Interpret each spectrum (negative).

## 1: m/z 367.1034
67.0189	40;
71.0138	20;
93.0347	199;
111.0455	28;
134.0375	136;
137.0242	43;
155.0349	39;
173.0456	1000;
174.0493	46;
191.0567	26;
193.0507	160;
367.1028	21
Likely 3-O-Feruloylquinic acid, COc1cc(C=CC(=O)OC2CC(O)(C(=O)O)CC(O)C2O)ccc1O (C17H20O9, [M-H]-). Collision energy 27.5.
Assigned peaks: m/z 367.1028 C17H19O9- (precursor); m/z 193.0507 C10H9O4-; m/z 173.0456 C7H9O5-; m/z 137.0242 C7H5O3-; m/z 134.0375 C8H6O2-•; m/z 93.0347 C6H5O-; m/z 67.0189 C4H3O-
Structure candidates for C17H20O9 [M-H]-, most likely first: 3-O-Feruloylquinic acid, COc1cc(C=CC(=O)OC2CC(O)(C(=O)O)CC(O)C2O)ccc1O: 0.76; 4-Feruloylquinic acid, COc1cc(C=CC(=O)OC2C(O)CC(O)(C(=O)O)CC2O)ccc1O: 0.09; not listed: 0.15

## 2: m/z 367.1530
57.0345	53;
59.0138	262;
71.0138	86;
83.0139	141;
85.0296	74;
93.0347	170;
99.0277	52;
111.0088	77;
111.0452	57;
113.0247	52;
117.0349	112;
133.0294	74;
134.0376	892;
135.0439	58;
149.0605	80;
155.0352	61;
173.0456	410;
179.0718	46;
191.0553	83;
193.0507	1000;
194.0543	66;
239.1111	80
Tentative formulas, best first: C15H28O8P- (score 0.83, explains 79%). If C15H28O8P-: fragments: 193.0507 C10H9O4-, 179.0718 C10H11O3-, 173.0456 C7H9O5-, 155.0352 C7H7O4-, 149.0605 C9H9O2-, 133.0294 C8H5O2-, 117.0349 C8H5O-, 113.0247 C5H5O3-, 111.0452 C6H7O2-, 111.0088 C5H3O3-, 93.0347 C6H5O-, 85.0296 C4H5O2-, 83.0139 C4H3O2-, 71.0138 C3H3O2-, 59.0138 C2H3O2-, 57.0345 C3H5O-. Collision energy 27.5.

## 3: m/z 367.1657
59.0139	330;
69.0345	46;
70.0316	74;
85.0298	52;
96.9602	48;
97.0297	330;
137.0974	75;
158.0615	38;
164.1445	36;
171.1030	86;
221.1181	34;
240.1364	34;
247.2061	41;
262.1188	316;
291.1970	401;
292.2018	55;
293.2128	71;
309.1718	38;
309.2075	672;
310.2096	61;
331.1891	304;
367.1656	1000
Precursor loses HCl to 331.1891. Small ions: 171.1030 C9H15O3-, 164.1445 C11H18N-, 137.0974 C9H13O-, 97.0297 C5H5O2-, 85.0298 C4H5O2-, 69.0345 C4H5O-, 59.0139 C2H3O2-. Collision energy 27.5.

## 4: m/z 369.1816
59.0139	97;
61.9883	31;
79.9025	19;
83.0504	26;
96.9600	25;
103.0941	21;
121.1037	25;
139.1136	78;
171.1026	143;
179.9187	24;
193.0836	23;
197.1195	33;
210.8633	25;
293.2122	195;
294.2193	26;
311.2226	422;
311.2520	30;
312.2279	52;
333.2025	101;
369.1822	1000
Small ions: 171.1026 C9H15O3-, 83.0504 C5H7O-, 59.0139 C2H3O2-. Collision energy 27.5.

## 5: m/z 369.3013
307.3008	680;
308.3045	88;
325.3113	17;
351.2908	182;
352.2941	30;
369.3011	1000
Likely Docosanedioate, O=C(O)CCCCCCCCCCCCCCCCCCCCC(=O)O or a close isomer (C22H42O4, [M-H]-). Likely class: Fatty Acyls. Collision energy 27.5.
Assigned peaks: m/z 369.3011 C22H41O4- (precursor); m/z 351.2908 C22H39O3-; m/z 307.3008 C21H39O-
Structure candidates for C22H42O4 [M-H]-, most likely first: Docosanedioate, O=C(O)CCCCCCCCCCCCCCCCCCCCC(=O)O: 0.75; not listed: 0.25

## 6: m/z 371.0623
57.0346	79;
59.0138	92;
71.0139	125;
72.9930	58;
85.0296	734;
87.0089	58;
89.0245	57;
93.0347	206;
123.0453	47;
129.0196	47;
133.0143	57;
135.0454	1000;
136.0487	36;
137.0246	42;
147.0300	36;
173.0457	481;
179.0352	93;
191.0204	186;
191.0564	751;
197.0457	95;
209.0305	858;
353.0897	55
Tentatively 2-O-caffeoylglucaric acid, O=C(C=Cc1ccc(O)c(O)c1)OC(C(=O)O)C(O)C(O)C(O)C(=O)O or a related isomer (C15H16O11, [M-H]-). Collision energy 27.5.
Assigned peaks: m/z 209.0305 C6H9O8-; m/z 197.0457 C9H9O5-; m/z 191.0564 C7H11O6-; m/z 191.0204 C6H7O7-; m/z 179.0352 C9H7O4-; m/z 173.0457 C7H9O5-; m/z 137.0246 C7H5O3-; m/z 135.0454 C8H7O2-; m/z 133.0143 C4H5O5-; m/z 129.0196 C5H5O4-; m/z 123.0453 C7H7O2-; m/z 93.0347 C6H5O-; m/z 89.0245 C3H5O3-; m/z 87.0089 C3H3O3-; m/z 85.0296 C4H5O2-; m/z 72.9930 C2HO3-; m/z 71.0139 C3H3O2-; m/z 59.0138 C2H3O2-; m/z 57.0346 C3H5O-
Structure candidates for C15H16O11 [M-H]-, most likely first: 2-O-caffeoylglucaric acid, O=C(C=Cc1ccc(O)c(O)c1)OC(C(=O)O)C(O)C(O)C(O)C(=O)O: 0.40; O=C(C=Cc1ccc(O)c(O)c1)OC(=O)C(O)C(O)C(O)C(O)C(=O)O: 0.07; not listed: 0.53

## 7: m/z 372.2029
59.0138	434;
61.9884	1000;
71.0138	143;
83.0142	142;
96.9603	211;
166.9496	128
Tentative formulas, best first: C18H30NO7- (score 0.83, explains 75%). If C18H30NO7-: peaks explained: 83.0142 C4H3O2-, 71.0138 C3H3O2-, 59.0138 C2H3O2-. Collision energy 27.5.

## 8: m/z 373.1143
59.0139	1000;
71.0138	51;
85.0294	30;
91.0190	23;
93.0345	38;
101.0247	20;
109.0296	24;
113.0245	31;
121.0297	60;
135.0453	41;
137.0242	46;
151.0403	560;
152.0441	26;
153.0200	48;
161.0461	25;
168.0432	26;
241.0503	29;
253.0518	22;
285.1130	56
Tentatively COC(=O)c1ccccc1OC1OC(CO)C(O)C(O)C1O or a related isomer (C14H18O8, [M+CH3COO]-). Collision energy 27.5.
Assigned peaks: m/z 153.0200 C7H5O4-; m/z 151.0403 C8H7O3-; m/z 137.0242 C7H5O3-; m/z 135.0453 C8H7O2-; m/z 121.0297 C7H5O2-; m/z 71.0138 C3H3O2-; m/z 59.0139 C2H3O2-
Structure candidates for C14H18O8 [M+CH3COO]-, most likely first: COC(=O)c1ccccc1OC1OC(CO)C(O)C(O)C1O: 0.52; not listed: 0.48

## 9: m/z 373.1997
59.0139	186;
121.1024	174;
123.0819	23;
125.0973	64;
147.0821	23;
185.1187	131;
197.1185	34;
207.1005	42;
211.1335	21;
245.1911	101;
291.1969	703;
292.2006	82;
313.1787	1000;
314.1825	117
Precursor loses C2H4O2 to 313.1787. Small ions: 125.0973 C8H13O-, 121.1024 C9H13-, 59.0139 C2H3O2-. Collision energy 27.5.

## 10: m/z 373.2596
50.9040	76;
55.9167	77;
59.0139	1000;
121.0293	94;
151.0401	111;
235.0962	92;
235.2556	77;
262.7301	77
Ion C20H37O6-, likely [M-H]- of C20H38O6; structure open. Collision energy 27.5.
Assigned peaks: m/z 151.0401 C8H7O3-; m/z 121.0293 C7H5O2-; m/z 59.0139 C2H3O2-
Structure candidates for C19H36O4 [M+HCOO]-, most likely first: Avocadene 1-acetate, C=CCCCCCCCCCCCC(O)CC(O)COC(C)=O: 0.14; 1,2-dihydroxyheptadec-16-en-4-yl acetate, C=CCCCCCCCCCCCC(CC(O)CO)OC(C)=O: 0.03; not listed: 0.83

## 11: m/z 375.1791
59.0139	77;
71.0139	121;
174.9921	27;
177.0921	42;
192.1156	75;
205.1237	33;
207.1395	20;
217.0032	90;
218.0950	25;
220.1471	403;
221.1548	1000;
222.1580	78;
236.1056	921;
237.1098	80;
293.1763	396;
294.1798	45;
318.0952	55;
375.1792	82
Small ions: 71.0139 C3H3O2-, 59.0139 C2H3O2-. Collision energy 27.5.

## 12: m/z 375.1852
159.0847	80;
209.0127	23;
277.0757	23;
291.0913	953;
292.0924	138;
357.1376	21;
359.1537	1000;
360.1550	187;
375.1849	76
Tentative formulas, best first: C18H31O6S- (score 0.16, explains 67%). Collision energy 27.5.

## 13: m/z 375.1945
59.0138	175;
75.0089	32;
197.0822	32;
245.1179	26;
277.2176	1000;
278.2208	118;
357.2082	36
Precursor loses H3PO4 to 277.2176. Tentative formulas, best first: C18H32O6P- (score 0.81, explains 58%). The first would be C18H33O6P as [M-H]-. If C18H32O6P-: fragments: 277.2176 C18H29O2-, 59.0138 C2H3O2-. Collision energy 27.5.

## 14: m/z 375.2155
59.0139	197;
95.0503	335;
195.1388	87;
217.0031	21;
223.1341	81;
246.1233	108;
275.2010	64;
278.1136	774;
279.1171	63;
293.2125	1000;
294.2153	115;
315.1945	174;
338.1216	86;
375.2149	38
Precursor loses C2H4O2 to 315.1945. Small ions: 95.0503 C6H7O-, 59.0139 C2H3O2-. Collision energy 27.5.

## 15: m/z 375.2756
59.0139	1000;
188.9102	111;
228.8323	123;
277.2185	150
Composition C20H39O6-; not identified further. Collision energy 27.5.
Assigned peaks: m/z 277.2185 C18H29O2-; m/z 59.0139 C2H3O2-
Structure candidates for C19H38O4 [M+HCOO]-, most likely first: 2,4-dihydroxyheptadecyl acetate, CCCCCCCCCCCCCC(O)CC(O)COC(C)=O: 0.30; not listed: 0.70

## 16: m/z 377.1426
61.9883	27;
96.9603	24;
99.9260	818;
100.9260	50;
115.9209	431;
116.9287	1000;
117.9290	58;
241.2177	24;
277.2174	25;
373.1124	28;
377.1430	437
Likely iron adduct ion: FeC16H32NO3Cl-. Collision energy 27.5.

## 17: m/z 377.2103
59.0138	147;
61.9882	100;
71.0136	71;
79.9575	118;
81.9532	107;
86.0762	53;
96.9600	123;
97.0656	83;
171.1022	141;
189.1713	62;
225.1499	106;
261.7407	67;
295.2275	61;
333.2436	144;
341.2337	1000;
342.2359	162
Precursor loses HCl to 341.2337. Small ions: 97.0656 C6H9O-, 71.0136 C3H3O2-, 59.0138 C2H3O2-. Collision energy 27.5.

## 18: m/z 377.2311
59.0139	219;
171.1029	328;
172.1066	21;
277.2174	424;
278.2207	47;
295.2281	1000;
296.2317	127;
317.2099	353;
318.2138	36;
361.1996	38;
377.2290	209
Precursor loses C2H4O2 to 317.2099. Small ions: 171.1029 C9H15O3-, 59.0139 C2H3O2-. Collision energy 27.5.

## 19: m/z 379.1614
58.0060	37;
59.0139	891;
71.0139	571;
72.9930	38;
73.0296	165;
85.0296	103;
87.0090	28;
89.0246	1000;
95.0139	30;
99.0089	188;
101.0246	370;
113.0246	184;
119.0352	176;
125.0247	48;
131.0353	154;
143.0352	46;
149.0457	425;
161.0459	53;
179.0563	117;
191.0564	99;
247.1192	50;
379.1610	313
Tentatively 3-Methyl-3-butenyl apiosyl-(1->6)-glucoside, C=C(C)CCOC1OC(COC2OCC(O)(CO)C2O)C(O)C(O)C1O or a related isomer (C16H28O10, [M-H]-). Collision energy 27.5.
Assigned peaks: m/z 379.1610 C16H27O10- (precursor); m/z 247.1192 C11H19O6-; m/z 191.0564 C7H11O6-; m/z 179.0563 C6H11O6-; m/z 161.0459 C6H9O5-; m/z 149.0457 C5H9O5-; m/z 143.0352 C6H7O4-; m/z 131.0353 C5H7O4-; m/z 125.0247 C6H5O3-; m/z 119.0352 C4H7O4-; m/z 113.0246 C5H5O3-; m/z 101.0246 C4H5O3-; m/z 99.0089 C4H3O3-; m/z 89.0246 C3H5O3-; m/z 85.0296 C4H5O2-; m/z 73.0296 C3H5O2-; m/z 71.0139 C3H3O2-; m/z 59.0139 C2H3O2-
Structure candidates for C16H28O10 [M-H]-, most likely first: 3-Methyl-3-butenyl apiosyl-(1->6)-glucoside, C=C(C)CCOC1OC(COC2OCC(O)(CO)C2O)C(O)C(O)C1O: 0.10; not listed: 0.90

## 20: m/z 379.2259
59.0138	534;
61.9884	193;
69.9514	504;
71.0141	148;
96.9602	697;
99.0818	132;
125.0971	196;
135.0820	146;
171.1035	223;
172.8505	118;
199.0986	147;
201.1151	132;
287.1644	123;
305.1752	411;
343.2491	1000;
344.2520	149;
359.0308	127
Precursor loses HCl to 343.2491. Small ions: 171.1035 C9H15O3-, 135.0820 C9H11O-, 125.0971 C8H13O-, 99.0818 C6H11O-, 71.0141 C3H3O2-, 59.0138 C2H3O2-. Collision energy 27.5.

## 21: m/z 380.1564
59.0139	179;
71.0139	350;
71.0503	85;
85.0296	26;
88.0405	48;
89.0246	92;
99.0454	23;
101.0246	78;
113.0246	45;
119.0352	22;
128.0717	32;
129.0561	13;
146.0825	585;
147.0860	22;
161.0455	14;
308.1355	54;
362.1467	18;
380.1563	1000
Likely CC(C)(COC1OC(CO)C(O)C(O)C1O)C(O)C(=O)NCCC(=O)O or a close isomer (C15H27NO10, [M-H]-). Collision energy 27.5.
Assigned peaks: m/z 380.1563 C15H26NO10- (precursor); m/z 308.1355 C12H22NO8-; m/z 146.0825 C6H12NO3-; m/z 128.0717 C6H10NO2-; m/z 113.0246 C5H5O3-; m/z 101.0246 C4H5O3-; m/z 89.0246 C3H5O3-; m/z 88.0405 C3H6NO2-; m/z 85.0296 C4H5O2-; m/z 71.0503 C4H7O-; m/z 71.0139 C3H3O2-; m/z 59.0139 C2H3O2-
Structure candidates for C15H27NO10 [M-H]-, most likely first: CC(C)(COC1OC(CO)C(O)C(O)C1O)C(O)C(=O)NCCC(=O)O: 0.71; not listed: 0.29

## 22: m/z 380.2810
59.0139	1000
Ion C22H38NO4-, likely [M-H]- of C22H39NO4; structure open. Collision energy 27.5.
Assigned peaks: m/z 59.0139 C2H3O2-

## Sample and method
Species named by the depositors: Phyllostachys edulis
Acquired on: Q Exactive
Data set: Reference metabolome of Phyllostachys edulis, several tissues, redundant spectra removed
